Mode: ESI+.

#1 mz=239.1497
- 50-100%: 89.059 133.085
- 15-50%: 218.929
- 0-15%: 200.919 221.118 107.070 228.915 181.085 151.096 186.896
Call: Small ions: 133.085 C6H13O3+, 107.070 C4H11O3+, 89.059 C4H9O2+. Formula: undetermined. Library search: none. Elutes at 114 s.

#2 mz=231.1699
- 50-100%: 231.169 [C11H23N2O3+ precursor] 88.075 [C4H10NO+] 170.117 [C9H16NO2+]
- 15-50%: 106.086 [C4H12NO2+]
- 0-15%: 70.065 88.039 165.143 100.112
Call: Ion C11H23N2O3+, likely [M+H]+ of C11H22N2O3; structure open. Confidence 0.89. Elutes at 184 s.
Chance of each structure for C11H22N2O3 [M+H]+: O=C(NC1CCCCC1)OCCNCCO (in silico) (12%); 3-cyclohexyl-1,1-bis(2-hydroxyethyl)urea, O=C(NC1CCCCC1)N(CCO)CCO (9%); other (79%)

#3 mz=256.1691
- 50-100%: 167.085 [C13H11+]
- 0-15%: 200.077 215.104 53.923 165.813 196.945 104.011 189.140 98.990
Call: Composition C17H22NO+; not identified further. Class: Benzene and substituted derivatives. This scan alone may not settle the call. Confidence 0.97. Elutes at 452 s.

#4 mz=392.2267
- 50-100%: 113.059 [C6H9O2+]
- 0-15%: 149.023 [C8H5O3+] 79.017 [C5H3O+] 150.025 364.187 208.866 189.960 98.118 108.126 368.328
Call: Best ion formula, uncertain: C18H34NO8+. Another ion of the same compound would help confirm this. Confidence 0.75. Elutes at 459 s.

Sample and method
Acquired on: LTQ Orbitrap Elite
Sample metadata: material: sea spray aerosol on filter; run type: standard
Project: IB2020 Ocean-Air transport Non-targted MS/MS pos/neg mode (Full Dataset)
